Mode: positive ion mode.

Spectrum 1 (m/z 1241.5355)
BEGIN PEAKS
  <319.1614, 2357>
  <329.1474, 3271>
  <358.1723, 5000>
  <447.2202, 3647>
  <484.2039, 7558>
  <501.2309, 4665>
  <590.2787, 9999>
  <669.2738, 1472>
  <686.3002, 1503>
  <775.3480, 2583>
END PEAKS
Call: Unassigned. RT 5.2 min.

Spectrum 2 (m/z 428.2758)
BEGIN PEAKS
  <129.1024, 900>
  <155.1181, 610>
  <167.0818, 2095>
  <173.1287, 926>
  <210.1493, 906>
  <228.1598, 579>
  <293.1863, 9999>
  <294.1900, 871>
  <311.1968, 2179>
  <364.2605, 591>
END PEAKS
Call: Likely formula C21H37N3O6 ([M+H]+, ion C21H38N3O6+). Confidence 0.73. RT 5.1 min.
Peak assignments: m/z 129.1024 C6H13N2O+ | m/z 155.1181 C8H15N2O+ | m/z 167.0818 C8H11N2O2+ | m/z 173.1287 C8H17N2O2+ | m/z 210.1493 C12H20NO2+ | m/z 228.1598 C12H22NO3+ | m/z 293.1863 C16H25N2O3+ | m/z 311.1968 C16H27N2O4+ | m/z 364.2605 C20H34N3O3+ (loss of CH2O2 + H2O)

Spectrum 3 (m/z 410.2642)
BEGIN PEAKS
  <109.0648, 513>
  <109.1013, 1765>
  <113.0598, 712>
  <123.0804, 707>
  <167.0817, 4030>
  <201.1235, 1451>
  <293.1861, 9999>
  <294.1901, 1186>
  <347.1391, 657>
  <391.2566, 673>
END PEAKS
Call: Ion formula probably C21H36N3O5+. Another ion of the same compound would help confirm this. Confidence 0.84. RT 5.1 min.
Peak assignments: m/z 109.0648 C7H9O+ | m/z 109.1013 C8H13+ | m/z 113.0598 C6H9O2+ | m/z 123.0804 C8H11O+ | m/z 167.0817 C8H11N2O2+ | m/z 293.1861 C16H25N2O3+

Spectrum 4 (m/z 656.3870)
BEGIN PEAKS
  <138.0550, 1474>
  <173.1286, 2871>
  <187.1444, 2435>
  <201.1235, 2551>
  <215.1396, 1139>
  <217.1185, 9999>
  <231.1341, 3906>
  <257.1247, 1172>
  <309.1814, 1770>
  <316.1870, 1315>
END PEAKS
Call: Likely formula C31H53N5O10 ([M+H]+, ion C31H54N5O10+). Confidence 0.82. RT 5.1 min.
Peak assignments: m/z 138.0550 C7H8NO2+ | m/z 173.1286 C8H17N2O2+ | m/z 187.1444 C9H19N2O2+ | m/z 215.1396 C10H19N2O3+ | m/z 217.1185 C9H17N2O4+ | m/z 231.1341 C10H19N2O4+ | m/z 257.1247 C10H17N4O4+ | m/z 309.1814 C16H25N2O4+ | m/z 316.1870 C14H26N3O5+

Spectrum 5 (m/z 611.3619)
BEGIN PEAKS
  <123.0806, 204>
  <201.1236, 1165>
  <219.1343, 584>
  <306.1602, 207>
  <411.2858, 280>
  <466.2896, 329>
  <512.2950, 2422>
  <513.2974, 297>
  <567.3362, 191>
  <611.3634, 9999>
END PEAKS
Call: Small ions: 123.0806 C8H11O+. RT 5.2 min.

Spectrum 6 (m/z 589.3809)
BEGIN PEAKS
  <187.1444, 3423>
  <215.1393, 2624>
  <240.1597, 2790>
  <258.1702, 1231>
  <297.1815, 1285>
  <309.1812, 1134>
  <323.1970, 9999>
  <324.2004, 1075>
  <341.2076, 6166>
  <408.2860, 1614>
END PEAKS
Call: Tentative formulas, best first: C28H53N4O9+ (100% of fragment height). RT 5.0 min.

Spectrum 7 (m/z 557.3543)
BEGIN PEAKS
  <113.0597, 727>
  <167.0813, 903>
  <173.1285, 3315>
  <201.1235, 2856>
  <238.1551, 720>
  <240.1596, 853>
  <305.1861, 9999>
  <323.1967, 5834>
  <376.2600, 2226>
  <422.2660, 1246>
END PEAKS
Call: Tentative formulas, best first: C27H49N4O8+ (100% of fragment height). RT 5.1 min.

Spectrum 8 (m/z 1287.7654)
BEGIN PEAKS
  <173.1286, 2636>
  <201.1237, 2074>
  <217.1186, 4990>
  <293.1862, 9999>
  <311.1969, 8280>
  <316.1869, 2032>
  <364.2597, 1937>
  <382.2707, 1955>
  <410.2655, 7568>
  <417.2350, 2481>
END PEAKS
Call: Ion formula probably C60H107N10O20+. Another ion of the same compound would help confirm this. Confidence 0.80. RT 5.4 min.
Peak assignments: m/z 173.1286 C8H17N2O2+ | m/z 293.1862 C16H25N2O3+ | m/z 364.2597 C20H34N3O3+

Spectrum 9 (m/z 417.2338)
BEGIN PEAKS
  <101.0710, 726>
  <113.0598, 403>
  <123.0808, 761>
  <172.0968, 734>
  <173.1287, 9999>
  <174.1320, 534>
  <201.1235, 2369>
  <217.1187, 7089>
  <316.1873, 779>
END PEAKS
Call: Ion formula probably C18H33N4O7+. Confidence 0.60. RT 5.4 min.
Peak assignments: m/z 101.0710 C4H9N2O+ | m/z 113.0598 C6H9O2+ | m/z 123.0808 C8H11O+ | m/z 172.0968 C8H14NO3+ | m/z 173.1287 C8H17N2O2+ | m/z 217.1187 C9H17N2O4+ | m/z 316.1873 C14H26N3O5+

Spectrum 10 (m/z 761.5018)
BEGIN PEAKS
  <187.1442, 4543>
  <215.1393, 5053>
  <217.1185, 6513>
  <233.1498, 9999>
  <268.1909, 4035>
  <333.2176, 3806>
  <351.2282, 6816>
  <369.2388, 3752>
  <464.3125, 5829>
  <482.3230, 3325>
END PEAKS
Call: Unassigned. RT 5.0 min.

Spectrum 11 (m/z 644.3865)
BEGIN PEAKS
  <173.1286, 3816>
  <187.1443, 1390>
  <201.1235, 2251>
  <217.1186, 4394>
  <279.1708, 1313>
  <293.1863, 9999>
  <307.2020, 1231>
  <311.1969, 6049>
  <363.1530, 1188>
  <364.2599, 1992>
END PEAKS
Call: Likely formula C30H53N5O10 ([M+H]+, ion C30H54N5O10+). Confidence 0.75. RT 5.0 min.
Peak assignments: m/z 173.1286 C8H17N2O2+ | m/z 187.1443 C9H19N2O2+ | m/z 217.1186 C9H17N2O4+ | m/z 279.1708 C15H23N2O3+ | m/z 293.1863 C16H25N2O3+ | m/z 307.2020 C17H27N2O3+ | m/z 311.1969 C16H27N2O4+ | m/z 364.2599 C20H34N3O3+

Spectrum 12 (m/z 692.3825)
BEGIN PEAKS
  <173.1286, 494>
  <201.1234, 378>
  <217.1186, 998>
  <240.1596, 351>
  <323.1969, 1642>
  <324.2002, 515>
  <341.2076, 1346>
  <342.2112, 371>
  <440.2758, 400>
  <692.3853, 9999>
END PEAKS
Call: Ion formula probably C32H55N5NaO10+. Another ion of the same compound would help confirm this. Confidence 0.74. RT 5.0 min.
Peak assignments: m/z 173.1286 C8H17N2O2+ | m/z 217.1186 C9H17N2O4+ | m/z 240.1596 C13H22NO3+ | m/z 692.3853 C32H55N5NaO10+ (precursor)

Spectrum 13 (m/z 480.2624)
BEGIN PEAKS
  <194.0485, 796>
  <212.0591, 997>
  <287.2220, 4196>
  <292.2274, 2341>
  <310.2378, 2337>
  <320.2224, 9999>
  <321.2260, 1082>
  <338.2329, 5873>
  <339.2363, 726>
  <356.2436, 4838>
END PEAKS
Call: Tentative formulas, best first: C22H42NO8S+ (97% of fragment height). RT 5.4 min.

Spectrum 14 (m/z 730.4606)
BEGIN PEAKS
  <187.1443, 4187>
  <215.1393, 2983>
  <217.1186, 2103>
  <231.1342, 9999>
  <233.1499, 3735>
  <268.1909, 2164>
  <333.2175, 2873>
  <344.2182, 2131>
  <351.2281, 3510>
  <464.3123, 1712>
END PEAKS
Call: Unknown. RT 5.3 min.

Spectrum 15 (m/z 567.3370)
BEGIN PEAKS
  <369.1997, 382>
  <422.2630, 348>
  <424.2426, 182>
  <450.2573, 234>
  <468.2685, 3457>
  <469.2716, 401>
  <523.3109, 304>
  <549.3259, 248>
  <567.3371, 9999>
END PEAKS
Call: Likely formula C26H48N4O8 ([M+Na]+, ion C26H48N4NaO8+). Another ion of the same compound would help confirm this. Confidence 0.88. RT 5.1 min.
Peak assignments: m/z 450.2573 C21H37N3NaO6+ | m/z 549.3259 C26H46N4NaO7+ (loss of H2O) | m/z 567.3371 C26H48N4NaO8+ (precursor)

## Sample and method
Organism: Streptomyces sp.
Instrument: Q Exactive
Preparation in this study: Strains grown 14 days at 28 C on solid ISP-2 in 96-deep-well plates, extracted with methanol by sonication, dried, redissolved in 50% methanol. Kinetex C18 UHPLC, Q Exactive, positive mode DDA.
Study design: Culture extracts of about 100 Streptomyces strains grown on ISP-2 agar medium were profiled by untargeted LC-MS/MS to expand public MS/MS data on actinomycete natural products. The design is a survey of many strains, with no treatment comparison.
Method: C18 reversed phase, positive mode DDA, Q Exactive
Medium: ISP-2 agar
Time: 14 days
Extract: methanol
Material: culture extract
Dataset: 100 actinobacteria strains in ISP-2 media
Keywords: Streptomyces, Natural Products, Actinobacteria
